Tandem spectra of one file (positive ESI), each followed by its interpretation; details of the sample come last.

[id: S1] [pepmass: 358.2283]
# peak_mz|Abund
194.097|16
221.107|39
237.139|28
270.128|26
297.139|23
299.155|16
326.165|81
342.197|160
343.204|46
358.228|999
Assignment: [M]+ of C24H28N3; a weak lead is CNc1ccc(C(=C2C=CC(=[N+](C)C)C=C2)c2ccc(N(C)C)cc2)cc1 or something close to it. Class: Benzene and substituted derivatives. Confidence 0.52. RT 118 s. CE 57.
Candidates, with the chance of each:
  CNc1ccc(C(=C2C=CC(=[N+](C)C)C=C2)c2ccc(N(C)C)cc2)cc1 as [M]+ (30%)
  CNc1ccc(C(O)(c2ccc(N(C)C)cc2)c2ccc(N(C)C)cc2)cc1 as [M+H-H2O]+ (3%)
  CCNc1ccc(C(=C2C=CC(=NC)C=C2)c2ccc(N(C)C)cc2)cc1 as [M+H]+ (3%)
  none of these (64%)
Fragment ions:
  194.097 = C14H12N+
  221.107 = C15H13N2+
  237.139 = C16H17N2+
  270.128 = C20H16N+ (C4H12N2 lost)
  299.155 = C21H19N2+ (C3H9N lost)
  342.197 = C23H24N3+ (CH4 lost)
  343.204 = C23H25N3+•
  358.228 = precursor

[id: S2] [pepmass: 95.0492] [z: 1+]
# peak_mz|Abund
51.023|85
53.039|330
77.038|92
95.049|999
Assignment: Likely Phenol, Oc1ccccc1 (C6H6O, [M+H]+). Confidence 0.72. RT 532 s. CE 57.
Candidates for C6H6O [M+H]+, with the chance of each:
  Phenol, Oc1ccccc1 (72%)
  none of these (28%)
Fragment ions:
  51.023 = C4H3+ (C2H4O lost)
  53.039 = C4H5+ (C2H2O lost)
  77.038 = C6H5+ phenyl
  95.049 = precursor

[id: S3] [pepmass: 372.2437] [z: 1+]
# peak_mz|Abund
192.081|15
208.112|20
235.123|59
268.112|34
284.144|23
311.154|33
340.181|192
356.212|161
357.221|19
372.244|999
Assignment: Composition C25H30N3+; not identified further. Confidence 1.00. RT 67 s. CE 57.
Fragment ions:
  192.081 = C14H10N+
  208.112 = C15H14N+
  235.123 = C16H15N2+
  284.144 = C21H18N+ (C4H12N2 lost)
  356.212 = C24H26N3+ (CH4 lost)
  372.244 = precursor

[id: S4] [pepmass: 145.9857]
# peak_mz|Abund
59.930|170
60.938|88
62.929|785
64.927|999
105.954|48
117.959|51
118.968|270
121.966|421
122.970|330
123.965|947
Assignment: Reads as inorganic or metal-containing ion. Confidence 0.80. RT 68 s. CE 57.

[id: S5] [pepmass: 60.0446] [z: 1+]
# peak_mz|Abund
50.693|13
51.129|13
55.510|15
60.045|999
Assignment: Composition C2H6NO+; not identified further. May be an in-source fragment. RT 576 s. CE 57.

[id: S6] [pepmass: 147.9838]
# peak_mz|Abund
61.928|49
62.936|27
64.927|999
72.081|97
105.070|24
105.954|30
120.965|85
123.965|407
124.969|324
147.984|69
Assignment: Reads as inorganic or metal-containing ion. Confidence 0.80. RT 68 s. CE 57.

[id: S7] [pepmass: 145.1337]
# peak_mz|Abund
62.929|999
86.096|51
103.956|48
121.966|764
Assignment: Tentative composition C7H17N2O+. The call may need more than this one scan. Some main peaks are unassigned, so the spectrum may be mixed. The spectrum may be mixed. RT 389 s. CE 57.

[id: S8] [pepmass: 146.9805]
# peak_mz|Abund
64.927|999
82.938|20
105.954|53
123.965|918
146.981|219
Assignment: Reads as inorganic or metal-containing ion. Confidence 0.80. RT 478 s. CE 57.

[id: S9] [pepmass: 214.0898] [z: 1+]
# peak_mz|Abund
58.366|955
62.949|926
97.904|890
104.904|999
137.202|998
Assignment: Tentative composition C10H16NO2S+. Some main peaks are unassigned, so the spectrum may be mixed. RT 62 s. CE 57.

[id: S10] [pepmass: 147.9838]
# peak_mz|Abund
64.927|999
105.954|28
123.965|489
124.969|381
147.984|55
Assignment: Reads as inorganic or metal-containing ion. Confidence 0.80. RT 111 s. CE 57.

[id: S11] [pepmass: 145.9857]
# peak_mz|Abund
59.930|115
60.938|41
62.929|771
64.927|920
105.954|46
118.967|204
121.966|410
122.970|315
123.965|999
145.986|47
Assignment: Reads as inorganic or metal-containing ion. Confidence 0.80. RT 114 s. CE 57.

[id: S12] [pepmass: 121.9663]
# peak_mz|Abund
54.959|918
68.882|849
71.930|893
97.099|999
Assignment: Reads as inorganic or metal-containing ion. Confidence 0.65. RT 67 s. CE 57.

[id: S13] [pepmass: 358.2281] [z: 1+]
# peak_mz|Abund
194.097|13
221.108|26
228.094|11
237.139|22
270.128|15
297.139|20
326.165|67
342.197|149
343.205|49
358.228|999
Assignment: [M]+ of C24H28N3; a weak lead is CNc1ccc(C(=C2C=CC(=[N+](C)C)C=C2)c2ccc(N(C)C)cc2)cc1 or something close to it. Class: Benzene and substituted derivatives. Confidence 0.52. RT 67 s. CE 57.
Candidates, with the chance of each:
  CNc1ccc(C(=C2C=CC(=[N+](C)C)C=C2)c2ccc(N(C)C)cc2)cc1 as [M]+ (30%)
  CNc1ccc(C(O)(c2ccc(N(C)C)cc2)c2ccc(N(C)C)cc2)cc1 as [M+H-H2O]+ (3%)
  CCNc1ccc(C(=C2C=CC(=NC)C=C2)c2ccc(N(C)C)cc2)cc1 as [M+H]+ (3%)
  none of these (64%)
Fragment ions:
  194.097 = C14H12N+
  221.108 = C15H13N2+
  237.139 = C16H17N2+
  270.128 = C20H16N+ (C4H12N2 lost)
  342.197 = C23H24N3+ (CH4 lost)
  343.205 = C23H25N3+•
  358.228 = precursor

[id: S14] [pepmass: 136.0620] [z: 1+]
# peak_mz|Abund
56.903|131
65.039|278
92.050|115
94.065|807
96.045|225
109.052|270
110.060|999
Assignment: Fragments with one fitting formula: 96.045 C5H6NO+, 94.065 C6H8N+, 92.050 C6H6N+, 65.039 C5H5+. RT 441 s. CE 57.

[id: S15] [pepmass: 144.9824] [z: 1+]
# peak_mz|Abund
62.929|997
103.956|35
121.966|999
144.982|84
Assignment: Reads as inorganic or metal-containing ion. Confidence 0.80. RT 342 s. CE 57.

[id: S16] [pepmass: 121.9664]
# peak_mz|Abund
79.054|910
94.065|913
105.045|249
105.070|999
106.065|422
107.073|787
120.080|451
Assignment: No confident match or formula. RT 176 s. CE 57.

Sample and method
Study organism: Eggerthella lenta
Acquired on: Thermo Q Exactive HF hybrid Orbitrap
Sample: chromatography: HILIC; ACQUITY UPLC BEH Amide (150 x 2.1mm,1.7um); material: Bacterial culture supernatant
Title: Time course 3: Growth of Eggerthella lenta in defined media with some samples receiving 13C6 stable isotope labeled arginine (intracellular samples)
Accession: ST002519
